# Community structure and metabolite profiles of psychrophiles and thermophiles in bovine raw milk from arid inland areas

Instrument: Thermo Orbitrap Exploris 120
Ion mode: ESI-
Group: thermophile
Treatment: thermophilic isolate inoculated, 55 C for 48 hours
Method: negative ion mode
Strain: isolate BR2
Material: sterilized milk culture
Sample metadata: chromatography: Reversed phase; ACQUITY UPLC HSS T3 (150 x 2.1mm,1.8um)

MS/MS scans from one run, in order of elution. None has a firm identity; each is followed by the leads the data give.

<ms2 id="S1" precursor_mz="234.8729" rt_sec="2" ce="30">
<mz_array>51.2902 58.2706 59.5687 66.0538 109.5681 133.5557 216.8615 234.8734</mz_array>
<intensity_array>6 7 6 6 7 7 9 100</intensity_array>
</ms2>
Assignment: Likely inorganic or metal-containing ion. A better scan would help confirm this.

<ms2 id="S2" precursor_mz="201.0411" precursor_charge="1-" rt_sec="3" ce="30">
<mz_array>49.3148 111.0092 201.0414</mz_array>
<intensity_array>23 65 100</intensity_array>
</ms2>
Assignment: Composition C8H9O6-; not identified further. A better scan would help confirm this.
Annotated peaks: 201.0414 precursor; 111.0092 C5H3O3- (loss of C3H6O3)
Candidates for C8H10O6 [M-H]-, with the chance of each: 2-[2-(2-ethoxy-2-oxoethyl)-3-oxooxiran-2-yl]acetic acid, CCOC(=O)CC1(CC(=O)O)OC1=O 0.22; [5-(2-hydroxyethyl)-2-oxo-1,3-dioxol-4-yl]methyl acetate, CC(=O)OCc1oc(=O)oc1CCO 0.12; 2-(1,2-dihydroxypropyl)-1,3-dioxepine-4,7-dione, CC(O)C(O)C1OC(=O)C=CC(=O)O1 0.08; none of these 0.58

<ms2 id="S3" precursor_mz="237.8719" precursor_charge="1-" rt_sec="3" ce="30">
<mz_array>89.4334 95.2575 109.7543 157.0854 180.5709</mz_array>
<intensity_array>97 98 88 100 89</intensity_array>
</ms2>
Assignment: Likely inorganic or metal-containing ion. A better scan would help confirm this.

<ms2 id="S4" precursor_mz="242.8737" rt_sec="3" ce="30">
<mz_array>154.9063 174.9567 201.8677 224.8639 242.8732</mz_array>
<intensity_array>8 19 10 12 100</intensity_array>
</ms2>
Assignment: Likely inorganic or metal-containing ion.

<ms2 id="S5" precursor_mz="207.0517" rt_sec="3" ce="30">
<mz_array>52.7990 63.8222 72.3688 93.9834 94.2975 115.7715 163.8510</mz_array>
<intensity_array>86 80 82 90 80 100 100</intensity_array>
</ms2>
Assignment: Composition C7H11O7-; not identified further. A better scan would help confirm this. Some main peaks are unassigned, so the spectrum may be mixed.

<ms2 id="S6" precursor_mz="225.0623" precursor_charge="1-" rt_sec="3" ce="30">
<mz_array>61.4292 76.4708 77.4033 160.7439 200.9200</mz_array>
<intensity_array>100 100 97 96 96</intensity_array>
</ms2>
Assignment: Composition C7H13O8-; not identified further. A better scan would help confirm this. Some main peaks are unassigned, so the spectrum may be mixed.

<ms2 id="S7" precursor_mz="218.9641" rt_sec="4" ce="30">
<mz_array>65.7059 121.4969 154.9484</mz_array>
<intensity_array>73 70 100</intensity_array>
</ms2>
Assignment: Likely inorganic or metal-containing ion. A better scan would help confirm this.

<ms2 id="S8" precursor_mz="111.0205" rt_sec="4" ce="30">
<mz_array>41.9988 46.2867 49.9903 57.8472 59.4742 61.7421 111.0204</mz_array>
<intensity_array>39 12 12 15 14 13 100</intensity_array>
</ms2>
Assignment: Composition C4H3N2O2-; not identified further. A better scan would help confirm this.

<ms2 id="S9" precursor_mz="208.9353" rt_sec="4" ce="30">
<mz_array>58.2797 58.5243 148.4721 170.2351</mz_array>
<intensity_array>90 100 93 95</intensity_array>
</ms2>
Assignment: Ion formula probably C5H3Cl2N2OS-. A better scan would help confirm this. Some main peaks are unassigned, so the spectrum may be mixed.

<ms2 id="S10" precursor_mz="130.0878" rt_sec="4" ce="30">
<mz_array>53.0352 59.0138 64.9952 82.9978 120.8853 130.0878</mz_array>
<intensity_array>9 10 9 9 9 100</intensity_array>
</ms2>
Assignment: Ion C6H12NO2-, likely [M-H]- of C6H13NO2; structure open.

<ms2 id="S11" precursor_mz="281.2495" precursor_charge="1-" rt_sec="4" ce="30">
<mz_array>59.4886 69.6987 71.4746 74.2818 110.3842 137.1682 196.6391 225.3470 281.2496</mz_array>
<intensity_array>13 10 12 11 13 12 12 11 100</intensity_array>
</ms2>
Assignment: Composition C18H33O2-; not identified further. A better scan would help confirm this.

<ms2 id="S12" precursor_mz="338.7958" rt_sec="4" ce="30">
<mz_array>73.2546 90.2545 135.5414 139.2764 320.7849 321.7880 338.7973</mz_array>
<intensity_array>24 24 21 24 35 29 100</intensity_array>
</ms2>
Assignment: Likely inorganic or metal-containing ion. A better scan would help confirm this.

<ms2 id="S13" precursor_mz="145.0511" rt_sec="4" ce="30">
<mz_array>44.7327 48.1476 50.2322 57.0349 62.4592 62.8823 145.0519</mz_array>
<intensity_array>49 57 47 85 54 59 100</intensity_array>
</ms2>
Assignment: Composition C6H9O4-; not identified further. A better scan would help confirm this. Some main peaks are unassigned, so the spectrum may be mixed.

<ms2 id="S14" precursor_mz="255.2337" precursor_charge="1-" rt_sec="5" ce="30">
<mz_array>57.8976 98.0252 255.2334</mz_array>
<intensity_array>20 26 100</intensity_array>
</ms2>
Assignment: Composition C16H31O2-; not identified further. A better scan would help confirm this.

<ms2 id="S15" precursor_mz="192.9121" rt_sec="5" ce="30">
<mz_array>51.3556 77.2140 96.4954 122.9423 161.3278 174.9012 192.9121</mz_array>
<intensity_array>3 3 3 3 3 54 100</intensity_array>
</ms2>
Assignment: Likely inorganic or metal-containing ion. A better scan would help confirm this.
